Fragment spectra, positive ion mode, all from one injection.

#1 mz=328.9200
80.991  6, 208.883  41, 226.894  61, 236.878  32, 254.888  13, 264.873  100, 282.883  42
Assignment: Likely inorganic or metal-containing ion. tR 128 s.

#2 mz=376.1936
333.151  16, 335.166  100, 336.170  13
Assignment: Candidate ion formulas, none certain: C21H30NO3S+ 0.19; C15H31NNaO8+ 0.10. tR 138 s.

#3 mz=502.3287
79.996  6, 81.070  8 "C6H9+", 86.097  100 "C5H12N+", 95.086  12 "C7H11+", 125.000  15 "C2H6O4P+", 163.015  26 "C5H8O4P+", 182.960  6, 264.269  49 "C18H34N+", 443.261  9, 502.329  74 "C26H49NO6P+ (precursor)"
Assignment: Tentative composition C26H49NO6P+. This spectrum alone may not be enough to confirm it. tR 140 s.

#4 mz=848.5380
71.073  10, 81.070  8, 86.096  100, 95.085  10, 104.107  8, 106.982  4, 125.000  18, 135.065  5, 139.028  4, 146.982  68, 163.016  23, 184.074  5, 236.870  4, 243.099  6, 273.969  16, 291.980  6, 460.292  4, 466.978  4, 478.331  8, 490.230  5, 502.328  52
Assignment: Unassigned. tR 146 s.

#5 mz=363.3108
57.070  16 "C4H9+", 58.889  5, 61.067  6, 71.086  9 "C5H11+", 89.060  100, 91.055  7 "C7H7+", 133.086  12, 148.125  7, 195.123  7 "C8H19O5+", 235.264  6, 324.710  7
Assignment: [M+H]+ of C20H42O5; a weak lead is 3,6,9,12-Tetraoxatetracosan-1-ol, CCCCCCCCCCCCOCCOCCOCCOCCO or something close to it. Likely class: Organooxygen compounds. tR 161 s.
Chance of each structure for C20H42O5 [M+H]+: 3,6,9,12-Tetraoxatetracosan-1-ol, CCCCCCCCCCCCOCCOCCOCCOCCO: 0.52; none of these: 0.48

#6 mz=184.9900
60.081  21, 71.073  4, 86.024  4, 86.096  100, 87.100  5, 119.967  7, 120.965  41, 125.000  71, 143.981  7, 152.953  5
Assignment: Likely inorganic or metal-containing ion. tR 168 s.

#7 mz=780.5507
51.005  6, 51.048  7, 81.070  13 "C6H9+", 86.096  34 "C5H12N+", 92.078  8, 146.982  100 "C2H5NaO4P+", 184.073  9, 265.867  10, 355.054  9, 444.433  9, 452.847  9, 512.694  8, 532.754  9
Assignment: Tentative composition C42H80NNaO8P+. Likely class: Glycerophospholipids. tR 275 s.

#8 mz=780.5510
67.055  5 "C5H7+", 81.070  7 "C6H9+", 85.101  6 "C6H13+", 86.096  51 "C5H12N+", 95.086  15 "C7H11+", 146.982  100 "C2H5NaO4P+", 215.267  4, 459.916  4, 597.485  18, 602.811  4
Assignment: C42H80NNaO8P+; most likely C42H80NO8P as [M+Na]+. No structure assigned. tR 335 s.

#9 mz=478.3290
57.070  7 "C4H9+", 67.055  5 "C5H7+", 69.070  7 "C5H9+", 71.073  5, 71.086  4 "C5H11+", 81.070  9 "C6H9+", 86.096  93 "C5H12N+", 95.086  8 "C7H11+", 109.102  6 "C8H13+", 125.000  27 "C2H6O4P+", 163.016  29 "C5H8O4P+", 286.051  5, 337.273  60 "C21H37O3+", 345.689  4, 347.816  5, 419.255  9 "C21H40O6P+", 478.329  100 "C24H49NO6P+ (precursor)"
Assignment: Probably LPC 16:0, C24H50NO7P, as [M+H-H2O]+. tR 348 s.

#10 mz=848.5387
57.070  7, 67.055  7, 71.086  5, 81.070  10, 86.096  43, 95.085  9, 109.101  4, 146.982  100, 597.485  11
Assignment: No confident match or formula. tR 350 s.

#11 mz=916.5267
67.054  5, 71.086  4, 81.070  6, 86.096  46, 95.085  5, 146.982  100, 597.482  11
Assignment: Unassigned. tR 351 s.

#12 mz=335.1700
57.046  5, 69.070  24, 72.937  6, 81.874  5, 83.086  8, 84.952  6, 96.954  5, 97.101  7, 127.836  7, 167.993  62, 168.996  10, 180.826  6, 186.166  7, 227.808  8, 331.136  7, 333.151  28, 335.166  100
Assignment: No confident match or formula. tR 354 s.

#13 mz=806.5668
67.055  7 "C5H7+", 81.070  9 "C6H9+", 86.097  49 "C5H12N+", 95.085  12 "C7H11+", 146.982  100 "C2H5NaO4P+", 184.073  31, 623.502  10
Assignment: C44H82NNaO8P+; most likely C44H82NO8P as [M+Na]+. No structure assigned. Likely class: Glycerophospholipids. tR 355 s.

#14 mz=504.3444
71.073  5, 83.085  5 "C6H11+", 86.097  100 "C5H12N+", 125.000  19 "C2H6O4P+", 138.968  4, 163.016  25 "C5H8O4P+", 184.073  7 "C5H15NO4P+", 309.277  4, 445.268  7, 504.345  73 "C26H51NO6P+ (precursor)"
Assignment: Tentative composition C26H51NO6P+. tR 357 s.

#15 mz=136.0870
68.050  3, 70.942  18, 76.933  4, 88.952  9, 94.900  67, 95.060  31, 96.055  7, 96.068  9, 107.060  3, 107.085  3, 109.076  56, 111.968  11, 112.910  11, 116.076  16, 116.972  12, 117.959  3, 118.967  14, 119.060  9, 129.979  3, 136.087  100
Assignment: Tentative composition C7H10N3+. tR 357 s.

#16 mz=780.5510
67.054  5 "C5H7+", 81.070  11 "C6H9+", 86.096  39 "C5H12N+", 95.085  8 "C7H11+", 146.982  100 "C2H5NaO4P+", 597.484  11
Assignment: C42H80NNaO8P+; most likely C42H80NO8P as [M+Na]+. No structure assigned. Likely class: Glycerophospholipids. tR 365 s.

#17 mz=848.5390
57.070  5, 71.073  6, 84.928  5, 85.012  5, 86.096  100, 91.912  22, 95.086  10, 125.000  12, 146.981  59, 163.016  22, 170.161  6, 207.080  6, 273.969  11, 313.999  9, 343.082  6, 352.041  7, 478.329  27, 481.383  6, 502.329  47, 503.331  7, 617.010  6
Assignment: Unassigned. tR 631 s.

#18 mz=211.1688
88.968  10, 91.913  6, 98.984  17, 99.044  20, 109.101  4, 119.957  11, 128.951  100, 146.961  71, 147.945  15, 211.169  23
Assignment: Composition C13H23O2+; not identified further. A better scan would help confirm this. Some main peaks are unassigned, so the spectrum may be mixed. tR 633 s.

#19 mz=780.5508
57.070  6 "C4H9+", 67.055  7 "C5H7+", 71.086  5 "C5H11+", 81.070  9 "C6H9+", 86.096  43 "C5H12N+", 95.085  10 "C7H11+", 109.101  5 "C8H13+", 146.982  100 "C2H5NaO4P+", 575.501  4, 597.485  12
Assignment: C42H80NNaO8P+; most likely C42H80NO8P as [M+Na]+. No structure assigned. tR 635 s.

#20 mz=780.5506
57.070  5 "C4H9+", 67.055  7 "C5H7+", 71.086  5 "C5H11+", 81.070  11 "C6H9+", 83.086  4 "C6H11+", 86.096  42 "C5H12N+", 95.085  10 "C7H11+", 109.101  5 "C8H13+", 146.982  100 "C2H5NaO4P+", 597.485  16
Assignment: C42H80NNaO8P+; most likely C42H80NO8P as [M+Na]+. No structure assigned. tR 828 s.

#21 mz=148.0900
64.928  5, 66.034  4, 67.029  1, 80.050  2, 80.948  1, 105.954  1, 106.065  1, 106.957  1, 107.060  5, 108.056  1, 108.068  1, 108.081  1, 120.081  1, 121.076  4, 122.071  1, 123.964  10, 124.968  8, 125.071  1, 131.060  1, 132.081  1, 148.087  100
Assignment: No annotation. tR 828 s.

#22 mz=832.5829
67.054  10 "C5H7+", 69.070  4 "C5H9+", 81.070  5 "C6H9+", 86.096  51 "C5H12N+", 93.070  4 "C7H9+", 95.085  15 "C7H11+", 146.982  100 "C2H5NaO4P+", 649.514  11
Assignment: C46H84NNaO8P+; most likely C46H84NO8P as [M+Na]+. No structure assigned. tR 830 s.

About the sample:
MS platform: Q Exactive
Run type: blank
Method: C18 positive mode Q Exactive
Title: ONR Primary - Human-Plasma
Keywords: GNPS, metabolomics, sleep, humans
Repository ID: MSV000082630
